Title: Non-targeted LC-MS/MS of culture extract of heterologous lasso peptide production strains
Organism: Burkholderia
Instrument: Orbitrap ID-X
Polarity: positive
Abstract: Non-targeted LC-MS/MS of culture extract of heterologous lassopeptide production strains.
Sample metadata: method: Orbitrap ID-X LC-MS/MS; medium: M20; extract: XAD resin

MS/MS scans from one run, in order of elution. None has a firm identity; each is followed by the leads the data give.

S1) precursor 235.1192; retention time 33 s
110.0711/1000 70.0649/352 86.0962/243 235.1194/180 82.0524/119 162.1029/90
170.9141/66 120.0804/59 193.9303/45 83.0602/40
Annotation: [M+H]+ of C11H14N4O2, probably Cyclo(his-pro), O=C1C(Cc2cnc[nH]2)N=C(O)C2CCCN12. Likely class: Carboxylic acids and derivatives. Confidence 0.84.
Assigned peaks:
235.1194 C11H15N4O2+ precursor
162.1029 C9H12N3+ loss of C2H3NO2
120.0804 C8H10N+ loss of C3H5N3O2
110.0711 C5H8N3+ histidine immonium
86.0962 C5H12N+ loss of C6H3N3O2
70.0649 C4H8N+ pyrrolinium (proline/pyrrolidine immonium)
Possible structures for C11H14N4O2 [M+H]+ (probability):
Cyclo(his-pro), O=C1C(Cc2cnc[nH]2)N=C(O)C2CCCN12 84%
not listed 16%

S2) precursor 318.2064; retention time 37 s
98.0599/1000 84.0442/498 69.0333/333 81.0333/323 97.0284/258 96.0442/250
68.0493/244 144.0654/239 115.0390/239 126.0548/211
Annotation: Tentative composition C19H28NO3+. Confidence 0.81.
Assigned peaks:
144.0654 C6H10NO3+ loss of C13H18
126.0548 C6H8NO2+ loss of C13H20O
115.0390 C5H7O3+
98.0599 C5H8NO+
97.0284 C5H5O2+
96.0442 C5H6NO+
84.0442 C4H6NO+
81.0333 C5H5O+
69.0333 C4H5O+
68.0493 C4H6N+

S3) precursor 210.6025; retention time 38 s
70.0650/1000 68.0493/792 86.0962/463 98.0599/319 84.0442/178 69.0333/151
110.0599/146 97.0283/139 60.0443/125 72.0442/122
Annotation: No confident match or formula.

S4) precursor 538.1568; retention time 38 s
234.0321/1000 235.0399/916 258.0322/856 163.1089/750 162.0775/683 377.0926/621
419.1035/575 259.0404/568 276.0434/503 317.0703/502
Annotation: Small ions: 162.0775 C7H8N5+.

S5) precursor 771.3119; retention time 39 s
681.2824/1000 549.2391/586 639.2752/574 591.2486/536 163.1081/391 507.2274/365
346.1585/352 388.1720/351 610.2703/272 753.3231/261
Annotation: Losses from the precursor: C6H12O6 to 591.2486. Small ions: 163.1081 C6H15N2O3+.

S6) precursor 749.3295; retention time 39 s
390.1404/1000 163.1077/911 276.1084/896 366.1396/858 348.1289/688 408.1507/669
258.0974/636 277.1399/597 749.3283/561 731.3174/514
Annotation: Candidate ion formulas, none certain: C40H49N2O12+ 0.45. Losses from the precursor: H2O to 731.3174. Small ions: 163.1077 C6H15N2O3+.

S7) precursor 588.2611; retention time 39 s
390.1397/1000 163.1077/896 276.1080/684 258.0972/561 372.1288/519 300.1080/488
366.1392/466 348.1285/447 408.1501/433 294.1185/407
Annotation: Small ions: 163.1077 C6H15N2O3+.

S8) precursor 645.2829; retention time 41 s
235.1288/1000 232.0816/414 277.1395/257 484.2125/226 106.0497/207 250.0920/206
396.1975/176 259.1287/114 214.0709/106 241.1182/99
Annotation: Small ions: 106.0497 C3H8NO3+.

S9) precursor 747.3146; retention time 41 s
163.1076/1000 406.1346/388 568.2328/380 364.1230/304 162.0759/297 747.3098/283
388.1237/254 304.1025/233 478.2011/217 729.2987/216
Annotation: Small ions: 163.1076 C6H15N2O3+.

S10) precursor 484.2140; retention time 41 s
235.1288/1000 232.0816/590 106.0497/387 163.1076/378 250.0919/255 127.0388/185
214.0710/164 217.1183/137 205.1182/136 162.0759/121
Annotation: Ion C18H34N3O12+, likely [M+H]+ of C18H33N3O12; structure open. A better scan would help confirm this. Confidence 0.81.
Assigned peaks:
250.0919 C9H16NO7+
235.1288 C9H19N2O5+
232.0816 C9H14NO6+
217.1183 C9H17N2O4+
214.0710 C9H12NO5+
205.1182 C8H17N2O4+
163.1076 C6H15N2O3+
162.0759 C6H12NO4+
127.0388 C6H7O3+
106.0497 C3H8NO3+

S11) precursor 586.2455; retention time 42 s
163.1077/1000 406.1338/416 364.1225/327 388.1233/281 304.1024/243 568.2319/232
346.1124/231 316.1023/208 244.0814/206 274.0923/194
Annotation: Small ions: 163.1077 C6H15N2O3+.

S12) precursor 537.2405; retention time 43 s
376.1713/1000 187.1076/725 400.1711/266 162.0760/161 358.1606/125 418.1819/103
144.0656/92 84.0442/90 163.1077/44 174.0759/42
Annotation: Candidate ion formulas, none certain: C21H37N4O12+ 0.13. Small ions: 144.0656 C6H10NO3+, 84.0442 C4H6NO+.

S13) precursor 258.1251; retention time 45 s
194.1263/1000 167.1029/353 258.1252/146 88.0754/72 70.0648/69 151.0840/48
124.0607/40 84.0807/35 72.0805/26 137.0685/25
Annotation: Small ions: 88.0754 C4H10NO+, 70.0648 C4H8N+.

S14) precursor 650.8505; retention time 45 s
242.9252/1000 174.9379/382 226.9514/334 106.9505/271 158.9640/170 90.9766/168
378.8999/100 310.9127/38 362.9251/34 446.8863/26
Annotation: Likely inorganic or metal-containing ion. Confidence 0.80.

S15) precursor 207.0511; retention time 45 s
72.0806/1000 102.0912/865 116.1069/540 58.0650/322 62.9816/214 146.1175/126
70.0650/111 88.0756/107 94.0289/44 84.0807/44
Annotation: Composition C4H13N2NaO4P+; not identified further. A better scan would help confirm this. Much of the strong signal is not assigned to this ion.

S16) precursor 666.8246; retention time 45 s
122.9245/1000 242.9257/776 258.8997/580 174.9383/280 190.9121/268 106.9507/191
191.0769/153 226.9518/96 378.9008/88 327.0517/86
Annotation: Likely inorganic or metal-containing ion. Confidence 0.80.

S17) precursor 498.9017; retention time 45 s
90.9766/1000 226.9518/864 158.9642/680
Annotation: Reads as salt cluster ion (C7H3O10F6Na6+). Confidence 0.96.

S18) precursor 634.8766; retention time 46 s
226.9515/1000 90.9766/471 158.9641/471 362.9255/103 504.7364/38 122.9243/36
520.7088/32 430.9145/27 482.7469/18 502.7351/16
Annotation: Likely inorganic or metal-containing ion. Confidence 0.80.

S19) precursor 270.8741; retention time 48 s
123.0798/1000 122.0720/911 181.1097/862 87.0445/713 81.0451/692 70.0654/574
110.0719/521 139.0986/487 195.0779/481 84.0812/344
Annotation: Small ions: 70.0654 C4H8N+. Often a marker: 70.0654 (proline immonium); isomers are possible.

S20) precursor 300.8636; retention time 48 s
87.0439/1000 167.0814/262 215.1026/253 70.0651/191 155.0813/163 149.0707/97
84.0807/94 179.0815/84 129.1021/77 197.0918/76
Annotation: Small ions: 87.0439 C4H7O2+, 84.0807 C5H10N+, 70.0651 C4H8N+. Often a marker: 70.0651 (proline immonium); isomers are possible.

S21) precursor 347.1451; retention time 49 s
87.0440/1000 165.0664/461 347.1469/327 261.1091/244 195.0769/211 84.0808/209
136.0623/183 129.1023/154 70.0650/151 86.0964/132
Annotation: Tentative composition C14H23N2O8+. This ion alone may not settle the call. Confidence 0.78.
Assigned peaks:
347.1469 C14H23N2O8+ precursor
261.1091 C10H17N2O6+ loss of C4H6O2
195.0769 C9H11N2O3+ loss of C5H12O5
165.0664 C8H9N2O2+ loss of C6H14O6
136.0623 C7H8N2O+•
129.1023 C6H13N2O+
87.0440 C4H7O2+
86.0964 C5H12N+
84.0808 C5H10N+
70.0650 C4H8N+

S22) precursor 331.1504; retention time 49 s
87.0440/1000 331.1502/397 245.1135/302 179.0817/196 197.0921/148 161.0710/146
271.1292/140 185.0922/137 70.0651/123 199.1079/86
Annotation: Candidate ion formulas, none certain: C14H23N2O7+ 0.71. Top candidate: [M+H]+ of C14H22N2O7. If C14H23N2O7+: fragment formulas: 271.1292 C12H19N2O5+, 245.1135 C10H17N2O5+, 199.1079 C9H15N2O3+, 197.0921 C9H13N2O3+, 185.0922 C8H13N2O3+, 179.0817 C9H11N2O2+, 161.0710 C9H9N2O+, 87.0440 C4H7O2+, 70.0651 C4H8N+. Losses from the precursor: C2H4O2 to 271.1292, C6H10O4 to 185.0922.

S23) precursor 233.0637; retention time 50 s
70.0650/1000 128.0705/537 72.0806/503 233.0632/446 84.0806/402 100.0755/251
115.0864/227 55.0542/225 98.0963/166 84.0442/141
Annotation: Small ions: 128.0705 C6H10NO2+, 84.0442 C4H6NO+, 70.0650 C4H8N+, 55.0542 C4H7+. Often a marker: 70.0650 (proline immonium); isomers are possible.

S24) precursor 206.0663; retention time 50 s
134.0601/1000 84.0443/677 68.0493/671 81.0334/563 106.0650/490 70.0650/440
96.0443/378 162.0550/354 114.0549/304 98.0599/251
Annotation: Ion C7H12NO6+, likely [M+H]+ of C7H11NO6; structure open. Likely class: Carboxylic acids and derivatives. A better scan would help confirm this. Confidence 0.93.
Assigned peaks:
114.0549 C5H8NO2+ loss of C2H4O4
98.0599 C5H8NO+ loss of C2H4O5
96.0443 C5H6NO+ loss of C2H6O5
84.0443 C4H6NO+ loss of C3H6O5
81.0334 C5H5O+ loss of C2H7NO5
70.0650 C4H8N+ loss of C3H4O6
68.0493 C4H6N+ loss of C3H6O6
Possible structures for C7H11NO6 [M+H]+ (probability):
2-(carboxymethylamino)pentanedioic acid, O=C(O)CCC(NCC(=O)O)C(=O)O 44%
not listed 56%

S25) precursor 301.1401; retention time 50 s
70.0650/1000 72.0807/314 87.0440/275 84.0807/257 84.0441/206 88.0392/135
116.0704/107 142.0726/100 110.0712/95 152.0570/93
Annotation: Tentative composition C13H21N2O6+. Confidence 0.84.
Assigned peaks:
116.0704 C5H10NO2+ loss of C8H11NO4
88.0392 C3H6NO2+
87.0440 C4H7O2+
84.0807 C5H10N+
84.0441 C4H6NO+
72.0807 C4H10N+
70.0650 C4H8N+

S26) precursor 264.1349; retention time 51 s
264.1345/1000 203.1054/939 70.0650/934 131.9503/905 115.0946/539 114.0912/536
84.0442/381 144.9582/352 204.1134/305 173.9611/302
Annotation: Losses from the precursor: C2H4O2 to 204.1134. Small ions: 114.0912 C6H12NO+, 84.0442 C4H6NO+, 70.0650 C4H8N+. Often a marker: 84.0442 (glutamate or glutamine fragment), 70.0650 (proline immonium); isomers are possible.

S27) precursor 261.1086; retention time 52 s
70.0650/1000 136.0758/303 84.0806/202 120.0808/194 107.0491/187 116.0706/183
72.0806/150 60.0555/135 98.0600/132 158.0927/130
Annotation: Tentative composition C10H17N2O6+. This ion alone may not settle the call. Confidence 0.90.
Assigned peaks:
136.0758 C8H10NO+ loss of C2H7NO5
120.0808 C8H10N+ loss of C2H7NO6
116.0706 C5H10NO2+ loss of C5H7NO4
107.0491 C7H7O+ loss of C3H10N2O5
98.0600 C5H8NO+ loss of C5H9NO5
84.0806 C5H10N+ loss of C5H7NO6
72.0806 C4H10N+ loss of C6H7NO6
70.0650 C4H8N+ loss of C6H9NO6

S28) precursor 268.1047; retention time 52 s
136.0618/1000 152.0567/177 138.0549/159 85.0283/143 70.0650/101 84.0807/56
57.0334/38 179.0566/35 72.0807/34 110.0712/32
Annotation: [M+H]+ of C10H13N5O4, probably Adenosine, Nc1ncnc2c1ncn2C1OC(CO)C(O)C1O. Confidence 0.74.
Assigned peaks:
152.0567 C5H6N5O+ loss of C5H8O3
138.0549 C7H8NO2+ loss of C3H6N4O2
136.0618 C5H6N5+ protonated adenine
85.0283 C4H5O2+ loss of C6H9N5O2
84.0807 C5H10N+ loss of C5H4N4O4
70.0650 C4H8N+ loss of C6H6N4O4
Possible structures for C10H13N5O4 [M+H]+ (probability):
Adenosine, Nc1ncnc2c1ncn2C1OC(CO)C(O)C1O 74%
not listed 26%

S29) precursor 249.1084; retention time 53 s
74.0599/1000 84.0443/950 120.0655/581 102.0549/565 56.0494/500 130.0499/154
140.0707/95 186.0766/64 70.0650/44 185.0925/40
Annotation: [M+H]+ of C9H16N2O6, probably gamma-glutamylthreonine, CC(O)C(NC(=O)CCC(N)C(=O)O)C(=O)O. Likely class: Carboxylic acids and derivatives. Confidence 0.77.
Assigned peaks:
186.0766 C8H12NO4+ loss of CH5NO2
140.0707 C7H10NO2+ loss of C2H7NO4
130.0499 C5H8NO3+ (piece *C(=O)CCC(N)C(=O)O)
120.0655 C4H10NO3+ (piece *NC(C(=O)O)C(C)O)
102.0549 C4H8NO2+ (piece *CCC(N)C(=O)O)
84.0443 C4H6NO+ loss of C5H11NO5
74.0599 C3H8NO+ loss of C6H9NO5
70.0650 C4H8N+ loss of C5H9NO6
56.0494 C3H6N+ loss of C6H11NO6
Possible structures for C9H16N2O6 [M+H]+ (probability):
gamma-glutamylthreonine, CC(O)C(NC(=O)CCC(N)C(=O)O)C(=O)O 77%
not listed 23%

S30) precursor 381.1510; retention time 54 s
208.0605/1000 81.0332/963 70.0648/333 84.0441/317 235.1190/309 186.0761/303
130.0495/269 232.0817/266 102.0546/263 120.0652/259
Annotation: Small ions: 130.0495 C5H8NO3+, 120.0652 C4H10NO3+, 102.0546 C4H8NO2+, 84.0441 C4H6NO+, 70.0648 C4H8N+. Often a marker: 84.0441 (glutamate or glutamine fragment), 70.0648 (proline immonium); isomers are possible.
